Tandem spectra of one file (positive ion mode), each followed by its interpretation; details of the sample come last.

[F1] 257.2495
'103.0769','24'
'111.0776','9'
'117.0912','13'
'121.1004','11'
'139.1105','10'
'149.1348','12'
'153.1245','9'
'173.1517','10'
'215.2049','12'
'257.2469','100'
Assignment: Likely formula C16H32O2 ([M+H]+, ion C16H33O2+). Retention time: 454 s.

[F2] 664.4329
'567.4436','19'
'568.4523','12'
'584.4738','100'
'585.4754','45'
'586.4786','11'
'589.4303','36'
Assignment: Best ion formula, uncertain: C30H66NO12S+. Retention time: 456 s.

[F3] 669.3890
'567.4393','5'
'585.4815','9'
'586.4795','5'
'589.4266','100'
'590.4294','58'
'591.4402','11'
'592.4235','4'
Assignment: Best ion formula, uncertain: C30H62NaO12S+. A better scan would help confirm this. (p = 0.65). Retention time: 458 s.
Chance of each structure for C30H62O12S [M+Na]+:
- CCCCCCCCCCCCCCOCCOCCOCCOCCOCCOCCOCCOCCOS(=O)(=O)O (38%)
- other (62%)
Peaks:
- 589.4266 C30H62NaO9+ loss of SO3

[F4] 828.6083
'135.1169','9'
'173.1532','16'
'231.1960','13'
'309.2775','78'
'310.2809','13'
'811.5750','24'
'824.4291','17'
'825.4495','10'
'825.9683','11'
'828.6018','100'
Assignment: Likely formula C42H82O14 ([M+NH4]+, ion C42H86NO14+). A better scan would help confirm this. (p = 0.82). Retention time: 458 s.
Chance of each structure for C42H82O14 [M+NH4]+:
- CCCCCCCCC=CCCCCCCCC(=O)OCCOCCOCCOCCOCCOCCOCCOCCOCCOCCOCCOCCO (46%)
- CCCCCCCCC=CCCCCCCCC(=O)C(O)COCCOCCOCCOCCOCCOCCOCCOCCOCCOCCOCCO (4%)
- other (50%)
Peaks:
- 828.6018 C42H86NO14+ precursor
- 811.5750 C42H83O14+ loss of NH3
- 309.2775 C20H37O2+
- 231.1960 C13H27O3+
- 173.1532 C10H21O2+
- 135.1169 C10H15+

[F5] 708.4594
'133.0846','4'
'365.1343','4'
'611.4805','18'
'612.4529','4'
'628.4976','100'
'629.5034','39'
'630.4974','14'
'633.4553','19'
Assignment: Best ion formula, uncertain: C32H70NO13S+. Another ion of the same compound would help confirm this. Retention time: 459 s.

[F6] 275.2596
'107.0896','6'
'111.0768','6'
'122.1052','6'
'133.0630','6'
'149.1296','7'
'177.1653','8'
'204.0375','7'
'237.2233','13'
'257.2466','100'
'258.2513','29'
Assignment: Likely formula C16H34O3 ([M+H]+, ion C16H35O3+). A better scan would help confirm this. (p = 0.79). Retention time: 459 s.
Peaks:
- 257.2466 C16H33O2+ loss of H2O

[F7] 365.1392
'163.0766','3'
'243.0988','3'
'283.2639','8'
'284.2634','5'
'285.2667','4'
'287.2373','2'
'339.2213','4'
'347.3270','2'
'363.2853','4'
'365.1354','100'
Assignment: Best ion formula, uncertain: C20H22NaO5+. Another ion of the same compound would help confirm this. Retention time: 462 s.

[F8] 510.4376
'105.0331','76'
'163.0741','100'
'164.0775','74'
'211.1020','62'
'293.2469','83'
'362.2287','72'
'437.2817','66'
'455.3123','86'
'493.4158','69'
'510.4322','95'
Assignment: The ion is C27H60NO7+. A better scan would help confirm this. Retention time: 462 s.

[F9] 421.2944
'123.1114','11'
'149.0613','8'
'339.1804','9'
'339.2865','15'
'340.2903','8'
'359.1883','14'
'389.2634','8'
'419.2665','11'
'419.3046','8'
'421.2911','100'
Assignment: Best ion formula, uncertain: C23H42NaO5+. Another ion of the same compound would help confirm this. Retention time: 466 s.

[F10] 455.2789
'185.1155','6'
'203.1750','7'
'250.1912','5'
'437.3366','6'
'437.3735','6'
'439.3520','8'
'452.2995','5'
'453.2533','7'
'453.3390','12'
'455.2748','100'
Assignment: Best ion formula, uncertain: C28H39O5+. The call may need more than this one scan. Retention time: 467 s.

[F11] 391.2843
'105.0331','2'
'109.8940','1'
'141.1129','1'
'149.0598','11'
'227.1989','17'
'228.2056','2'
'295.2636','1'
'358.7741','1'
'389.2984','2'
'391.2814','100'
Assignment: Likely formula C22H40O4 ([M+Na]+, ion C22H40NaO4+). Another ion of the same compound would help confirm this. (p = 0.90). Retention time: 468 s.
Peaks:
- 391.2814 C22H40NaO4+ precursor
- 295.2636 C19H35O2+ loss of C3H5NaO2
- 227.1989 C14H27O2+
- 149.0598 C9H9O2+
- 105.0331 C7H5O+

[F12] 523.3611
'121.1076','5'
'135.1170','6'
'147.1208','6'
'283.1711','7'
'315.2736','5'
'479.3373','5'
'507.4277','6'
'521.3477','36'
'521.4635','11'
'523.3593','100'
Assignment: The ion is C28H52NaO7+. Another ion of the same compound would help confirm this. Retention time: 469 s.

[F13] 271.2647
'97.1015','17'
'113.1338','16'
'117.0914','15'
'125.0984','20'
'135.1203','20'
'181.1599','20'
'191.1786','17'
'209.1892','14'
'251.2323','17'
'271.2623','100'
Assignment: Best ion formula, uncertain: C17H35O2+. A better scan would help confirm this. Retention time: 470 s.

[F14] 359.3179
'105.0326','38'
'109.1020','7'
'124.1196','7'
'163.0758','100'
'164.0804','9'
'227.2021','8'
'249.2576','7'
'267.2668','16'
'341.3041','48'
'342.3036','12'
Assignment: The ion is C21H43O4+. A better scan would help confirm this. Retention time: 471 s.

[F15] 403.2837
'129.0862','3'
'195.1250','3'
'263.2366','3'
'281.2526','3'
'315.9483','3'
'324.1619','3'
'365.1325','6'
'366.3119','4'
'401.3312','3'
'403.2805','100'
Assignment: Best ion formula, uncertain: C23H40NaO4+. Another ion of the same compound would help confirm this. Retention time: 472 s.

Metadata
Sample origin: Homo sapiens
Acquired on: maXis
Study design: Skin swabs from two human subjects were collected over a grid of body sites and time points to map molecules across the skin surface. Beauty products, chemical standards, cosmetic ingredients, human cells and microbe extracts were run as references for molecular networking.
Material: skin swab
Study: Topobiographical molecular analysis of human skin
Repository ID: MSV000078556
